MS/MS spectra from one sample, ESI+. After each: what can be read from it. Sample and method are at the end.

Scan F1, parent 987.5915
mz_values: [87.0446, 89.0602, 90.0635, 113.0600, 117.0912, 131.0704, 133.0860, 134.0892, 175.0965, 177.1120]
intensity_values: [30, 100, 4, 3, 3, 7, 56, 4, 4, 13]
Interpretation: Tentative composition C44H91O23+. Another ion of the same compound would help confirm this. (p = 0.76). Elutes at 3.0 min.
Peak formulas, by exact mass: m/z 87.0446 C4H7O2+ | m/z 89.0602 C4H9O2+ | m/z 131.0704 C6H11O3+ | m/z 133.0860 C6H13O3+ | m/z 175.0965 C8H15O4+ | m/z 177.1120 C8H17O4+

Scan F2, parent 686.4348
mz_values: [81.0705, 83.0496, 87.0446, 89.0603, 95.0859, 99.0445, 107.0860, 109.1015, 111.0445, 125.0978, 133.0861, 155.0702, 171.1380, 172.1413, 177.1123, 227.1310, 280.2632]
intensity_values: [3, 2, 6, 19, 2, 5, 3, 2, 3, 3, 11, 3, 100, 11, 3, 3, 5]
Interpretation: C32H64NO14+; most likely C32H60O14 as [M+NH4]+. No structure assigned. (p = 0.88). Elutes at 4.6 min.
Peak formulas, by exact mass: m/z 87.0446 C4H7O2+ | m/z 89.0603 C4H9O2+ | m/z 99.0445 C5H7O2+ | m/z 133.0861 C6H13O3+ | m/z 171.1380 C10H19O2+ | m/z 280.2632 C18H34NO+
Ranked candidates for C32H60O14 [M+NH4]+: CCCCCCCC(=O)OCCOCCOCCOCCOCCOCCOCCOCCOCCOC(=O)CCCCC(=O)O: 12% | CCCCC(CC)C(=O)OCCOCCOCCOCCOCCOCCOCCOCCOCCOC(=O)CCCCC(=O)O: 4% | something else: 84%

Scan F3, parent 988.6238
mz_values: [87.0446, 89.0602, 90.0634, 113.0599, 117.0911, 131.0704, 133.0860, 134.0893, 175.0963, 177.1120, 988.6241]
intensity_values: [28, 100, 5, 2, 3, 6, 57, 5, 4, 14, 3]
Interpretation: Tentative composition C44H94NO22+. (p = 0.52). Elutes at 2.9 min.
Peak formulas, by exact mass: m/z 87.0446 C4H7O2+ | m/z 89.0602 C4H9O2+ | m/z 131.0704 C6H11O3+ | m/z 133.0860 C6H13O3+ | m/z 177.1120 C8H17O4+ | m/z 988.6241 C44H94NO22+ precursor
Ranked candidates for C44H90O22 [M+NH4]+: OCCOCCOCCOCCOCCOCCOCCOCCOCCOCCOCCCCOCCOCCOCCOCCOCCOCCOCCOCCOCCOCCO: 8% | CCOCCOCCOCCOCCOCCOCCOCCOCCOCCOCCOCCOCCOCCOCCOCCOCCOCCOCCOCCOCCOCCO (in silico): 8% | something else: 84%

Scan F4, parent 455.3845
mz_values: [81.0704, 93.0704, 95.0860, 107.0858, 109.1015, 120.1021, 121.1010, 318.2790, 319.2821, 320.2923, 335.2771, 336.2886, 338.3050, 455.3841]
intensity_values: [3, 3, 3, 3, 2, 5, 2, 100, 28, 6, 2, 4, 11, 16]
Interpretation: Tentative composition C26H51N2O4+. Another ion of the same compound would help confirm this. Elutes at 4.3 min.

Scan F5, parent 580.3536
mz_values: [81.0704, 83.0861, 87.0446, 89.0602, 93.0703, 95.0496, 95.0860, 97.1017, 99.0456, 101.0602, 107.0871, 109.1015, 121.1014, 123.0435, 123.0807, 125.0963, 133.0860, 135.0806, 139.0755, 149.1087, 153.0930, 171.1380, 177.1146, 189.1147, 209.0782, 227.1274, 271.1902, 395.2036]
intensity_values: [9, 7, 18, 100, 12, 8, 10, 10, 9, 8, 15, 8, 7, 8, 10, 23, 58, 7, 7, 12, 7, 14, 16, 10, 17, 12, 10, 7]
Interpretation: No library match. No confident formula. Low-mass fragments fit 135.0806 C9H11O+, 133.0860 C6H13O3+, 125.0963 C8H13O+, 123.0807 C8H11O+, 121.1014 C9H13+, 109.1015 C8H13+, 101.0602 C5H9O2+, 97.1017 C7H13+, 95.0860 C7H11+, 95.0496 C6H7O+, 93.0703 C7H9+, 89.0602 C4H9O2+, 87.0446 C4H7O2+, 83.0861 C6H11+, 81.0704 C6H9+. Possible markers: 133.0860 (polyethylene glycol unit), 89.0602 (polyethylene glycol unit). Elutes at 4.5 min.

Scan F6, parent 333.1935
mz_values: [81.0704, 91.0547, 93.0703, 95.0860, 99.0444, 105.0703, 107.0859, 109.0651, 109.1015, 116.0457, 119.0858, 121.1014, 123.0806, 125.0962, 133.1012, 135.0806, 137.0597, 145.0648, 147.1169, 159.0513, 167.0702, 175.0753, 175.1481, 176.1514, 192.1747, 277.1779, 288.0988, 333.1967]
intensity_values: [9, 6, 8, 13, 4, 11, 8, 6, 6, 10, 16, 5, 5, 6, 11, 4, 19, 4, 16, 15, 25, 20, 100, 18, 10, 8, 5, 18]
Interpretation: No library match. No confident formula. Losses from the precursor: C2H8NO4P to 192.1747. Low-mass fragments fit 147.1169 C11H15+, 133.1012 C10H13+, 125.0962 C8H13O+, 119.0858 C9H11+, 109.1015 C8H13+, 109.0651 C7H9O+, 107.0859 C8H11+, 105.0703 C8H9+, 95.0860 C7H11+, 93.0703 C7H9+, 91.0547 C7H7+, 81.0704 C6H9+. Elutes at 3.5 min.

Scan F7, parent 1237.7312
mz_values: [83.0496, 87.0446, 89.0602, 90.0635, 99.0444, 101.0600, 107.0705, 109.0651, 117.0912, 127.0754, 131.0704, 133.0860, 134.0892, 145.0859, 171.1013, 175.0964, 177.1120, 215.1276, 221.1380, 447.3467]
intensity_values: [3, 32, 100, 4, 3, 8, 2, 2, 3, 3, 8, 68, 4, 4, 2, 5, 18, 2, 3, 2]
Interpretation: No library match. No confident formula. Low-mass fragments fit 133.0860 C6H13O3+, 131.0704 C6H11O3+, 101.0600 C5H9O2+, 89.0602 C4H9O2+, 87.0446 C4H7O2+. Possible markers: 133.0860 (polyethylene glycol unit), 89.0602 (polyethylene glycol unit). Elutes at 3.0 min.

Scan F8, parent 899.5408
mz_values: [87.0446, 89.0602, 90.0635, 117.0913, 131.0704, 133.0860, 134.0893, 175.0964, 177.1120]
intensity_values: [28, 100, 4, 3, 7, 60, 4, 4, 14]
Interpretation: Tentative composition C40H83O21+. (p = 0.76). Elutes at 2.9 min.
Peak formulas, by exact mass: m/z 87.0446 C4H7O2+ | m/z 89.0602 C4H9O2+ | m/z 131.0704 C6H11O3+ | m/z 133.0860 C6H13O3+ | m/z 177.1120 C8H17O4+

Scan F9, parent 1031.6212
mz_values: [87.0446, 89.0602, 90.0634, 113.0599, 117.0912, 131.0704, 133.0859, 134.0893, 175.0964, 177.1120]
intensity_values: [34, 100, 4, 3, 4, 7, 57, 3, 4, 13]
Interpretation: Tentative composition C46H95O24+. (p = 0.62). Elutes at 3.0 min.
Peak formulas, by exact mass: m/z 87.0446 C4H7O2+ | m/z 89.0602 C4H9O2+ | m/z 131.0704 C6H11O3+ | m/z 133.0859 C6H13O3+ | m/z 175.0964 C8H15O4+ | m/z 177.1120 C8H17O4+
Ranked candidates for C46H94O24 [M+H]+: OCCOCCOCCOCCOCCOCCOCCOCCOCCOCCOCCOCCOCCOCCOCCOCCOCCOCCOCCOCCOCCOCCOCCO: 30% | something else: 70%

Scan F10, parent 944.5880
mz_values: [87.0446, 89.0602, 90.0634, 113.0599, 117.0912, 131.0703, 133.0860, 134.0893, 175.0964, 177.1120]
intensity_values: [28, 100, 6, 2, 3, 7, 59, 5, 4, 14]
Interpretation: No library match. No confident formula. Low-mass fragments fit 133.0860 C6H13O3+, 131.0703 C6H11O3+, 89.0602 C4H9O2+, 87.0446 C4H7O2+. Possible markers: 133.0860 (polyethylene glycol unit), 89.0602 (polyethylene glycol unit). Elutes at 2.9 min.

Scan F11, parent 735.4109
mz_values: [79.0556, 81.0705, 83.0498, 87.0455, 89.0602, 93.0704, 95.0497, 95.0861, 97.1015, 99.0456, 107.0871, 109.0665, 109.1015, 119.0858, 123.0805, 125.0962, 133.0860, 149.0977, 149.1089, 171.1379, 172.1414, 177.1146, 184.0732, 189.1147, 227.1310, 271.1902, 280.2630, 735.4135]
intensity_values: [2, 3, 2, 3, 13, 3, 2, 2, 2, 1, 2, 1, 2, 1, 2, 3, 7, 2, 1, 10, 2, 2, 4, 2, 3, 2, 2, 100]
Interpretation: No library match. No confident formula. Low-mass fragments fit 133.0860 C6H13O3+, 125.0962 C8H13O+, 123.0805 C8H11O+, 119.0858 C9H11+, 109.1015 C8H13+, 97.1015 C7H13+, 95.0861 C7H11+, 95.0497 C6H7O+, 93.0704 C7H9+, 89.0602 C4H9O2+, 83.0498 C5H7O+, 81.0705 C6H9+. Possible markers: 133.0860 (polyethylene glycol unit), 89.0602 (polyethylene glycol unit). Elutes at 4.6 min.

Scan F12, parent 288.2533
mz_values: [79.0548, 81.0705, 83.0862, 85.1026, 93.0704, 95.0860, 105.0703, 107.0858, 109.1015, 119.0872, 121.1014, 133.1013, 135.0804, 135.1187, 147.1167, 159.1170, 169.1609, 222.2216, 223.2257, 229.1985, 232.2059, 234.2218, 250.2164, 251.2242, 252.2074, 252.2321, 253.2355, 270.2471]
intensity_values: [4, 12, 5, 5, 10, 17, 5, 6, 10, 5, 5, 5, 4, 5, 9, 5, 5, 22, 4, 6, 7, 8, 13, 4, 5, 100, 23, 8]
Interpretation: C16H34NO3+; most likely C16H33NO3 as [M+H]+. No structure assigned. (p = 0.90). Elutes at 4.0 min.
Peak formulas, by exact mass: m/z 79.0548 C6H7+ | m/z 81.0705 C6H9+ | m/z 83.0862 C6H11+ | m/z 93.0704 C7H9+ | m/z 95.0860 C7H11+ | m/z 105.0703 C8H9+ | m/z 107.0858 C8H11+ | m/z 109.1015 C8H13+ | m/z 121.1014 C9H13+ | m/z 133.1013 C10H13+ | m/z 135.0804 C9H11O+ | m/z 147.1167 C11H15+ | m/z 222.2216 C15H28N+ loss of CH6O3 | m/z 234.2218 C16H28N+ loss of 3 H2O | m/z 252.2321 C16H30NO+ loss of 2 H2O

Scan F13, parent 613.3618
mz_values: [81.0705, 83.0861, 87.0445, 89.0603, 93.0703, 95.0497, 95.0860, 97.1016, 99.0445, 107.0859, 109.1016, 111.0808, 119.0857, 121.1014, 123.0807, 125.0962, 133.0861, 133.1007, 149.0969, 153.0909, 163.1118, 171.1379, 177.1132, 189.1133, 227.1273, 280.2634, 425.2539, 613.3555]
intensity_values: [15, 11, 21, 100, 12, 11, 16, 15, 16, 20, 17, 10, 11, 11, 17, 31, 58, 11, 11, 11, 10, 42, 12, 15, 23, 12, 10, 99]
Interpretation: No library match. No confident formula. Low-mass fragments fit 163.1118 C11H15O+, 149.0969 C10H13O+, 133.1007 C10H13+, 133.0861 C6H13O3+, 125.0962 C8H13O+, 123.0807 C8H11O+, 121.1014 C9H13+, 119.0857 C9H11+, 111.0808 C7H11O+, 109.1016 C8H13+, 107.0859 C8H11+, 99.0445 C5H7O2+, 97.1016 C7H13+, 95.0860 C7H11+, 95.0497 C6H7O+, 93.0703 C7H9+, 89.0603 C4H9O2+, 87.0445 C4H7O2+, 83.0861 C6H11+, 81.0705 C6H9+. Possible markers: 133.0861 (polyethylene glycol unit), 89.0603 (polyethylene glycol unit). Elutes at 4.5 min.

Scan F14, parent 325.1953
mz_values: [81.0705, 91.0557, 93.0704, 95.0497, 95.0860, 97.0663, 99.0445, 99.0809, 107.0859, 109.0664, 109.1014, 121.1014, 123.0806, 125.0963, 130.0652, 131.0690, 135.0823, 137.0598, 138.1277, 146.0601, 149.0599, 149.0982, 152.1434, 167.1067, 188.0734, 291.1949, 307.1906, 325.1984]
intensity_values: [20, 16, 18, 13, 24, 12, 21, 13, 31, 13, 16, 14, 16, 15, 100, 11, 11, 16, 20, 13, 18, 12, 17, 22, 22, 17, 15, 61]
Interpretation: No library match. Candidate ion formulas, none certain: C17H29N2O2S+ (87% of fragment height). Low-mass fragments fit 152.1434 C10H18N+, 138.1277 C9H16N+, 125.0963 C8H13O+, 123.0806 C8H11O+, 121.1014 C9H13+, 109.1014 C8H13+, 107.0859 C8H11+, 99.0809 C6H11O+, 99.0445 C5H7O2+, 95.0860 C7H11+, 95.0497 C6H7O+, 93.0704 C7H9+, 81.0705 C6H9+. Elutes at 4.2 min.

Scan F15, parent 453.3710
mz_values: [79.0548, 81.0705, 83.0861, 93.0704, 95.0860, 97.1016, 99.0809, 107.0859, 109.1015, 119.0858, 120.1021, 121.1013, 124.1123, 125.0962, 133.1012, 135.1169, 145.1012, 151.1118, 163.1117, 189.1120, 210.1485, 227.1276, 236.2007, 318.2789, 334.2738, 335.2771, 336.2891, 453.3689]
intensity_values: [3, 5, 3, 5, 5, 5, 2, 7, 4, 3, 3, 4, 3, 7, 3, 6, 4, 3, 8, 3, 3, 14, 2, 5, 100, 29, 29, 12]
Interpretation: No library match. No confident formula. Low-mass fragments fit 135.1169 C10H15+, 125.0962 C8H13O+, 107.0859 C8H11+. Elutes at 4.5 min.

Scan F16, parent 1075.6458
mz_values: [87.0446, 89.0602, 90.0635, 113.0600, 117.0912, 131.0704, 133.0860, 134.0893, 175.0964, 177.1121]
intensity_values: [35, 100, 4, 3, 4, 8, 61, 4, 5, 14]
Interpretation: Tentative composition C48H99O25+. (p = 0.82). Elutes at 3.0 min.
Peak formulas, by exact mass: m/z 87.0446 C4H7O2+ | m/z 89.0602 C4H9O2+ | m/z 117.0912 C6H13O2+ | m/z 131.0704 C6H11O3+ | m/z 133.0860 C6H13O3+ | m/z 175.0964 C8H15O4+ | m/z 177.1121 C8H17O4+

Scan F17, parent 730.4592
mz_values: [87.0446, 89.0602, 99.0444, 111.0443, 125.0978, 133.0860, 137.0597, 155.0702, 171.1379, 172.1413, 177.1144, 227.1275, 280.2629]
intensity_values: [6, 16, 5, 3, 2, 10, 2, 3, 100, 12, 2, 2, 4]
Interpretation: C34H68NO15+; most likely C34H64O15 as [M+NH4]+. No structure assigned. (p = 0.89). Elutes at 4.6 min.
Peak formulas, by exact mass: m/z 87.0446 C4H7O2+ | m/z 89.0602 C4H9O2+ | m/z 99.0444 C5H7O2+ | m/z 133.0860 C6H13O3+ | m/z 171.1379 C10H19O2+ | m/z 280.2629 C18H34NO+
Ranked candidates for C34H64O15 [M+NH4]+: CCCCCCCC(=O)OCCOCCOCCOCCOCCOCCOCCOCCOCCOCCOC(=O)CCCCC(=O)O: 46% | CCCCC(CC)C(=O)OCCOCCOCCOCCOCCOCCOCCOCCOCCOCCOC(=O)CCCCC(=O)O: 8% | something else: 46%

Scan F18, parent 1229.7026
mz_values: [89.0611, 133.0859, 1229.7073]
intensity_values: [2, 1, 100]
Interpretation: Tentative composition C56H109O28+. Another ion of the same compound would help confirm this. Elutes at 3.1 min.

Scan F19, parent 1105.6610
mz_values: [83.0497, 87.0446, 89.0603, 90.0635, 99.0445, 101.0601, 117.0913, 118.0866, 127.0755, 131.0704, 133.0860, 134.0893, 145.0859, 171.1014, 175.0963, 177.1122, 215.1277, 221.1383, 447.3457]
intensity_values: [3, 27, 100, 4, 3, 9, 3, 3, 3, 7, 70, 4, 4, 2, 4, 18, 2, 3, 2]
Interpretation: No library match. No confident formula. Low-mass fragments fit 133.0860 C6H13O3+, 131.0704 C6H11O3+, 101.0601 C5H9O2+, 89.0603 C4H9O2+, 87.0446 C4H7O2+. Possible markers: 133.0860 (polyethylene glycol unit), 89.0603 (polyethylene glycol unit). Elutes at 2.9 min.

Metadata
Listed for the study as a whole: Homo sapiens, environmental samples
Instrument: Orbitrap (Q-Exactive)
Study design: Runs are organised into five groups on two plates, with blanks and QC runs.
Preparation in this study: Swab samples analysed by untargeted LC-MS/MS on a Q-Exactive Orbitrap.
Material: swab
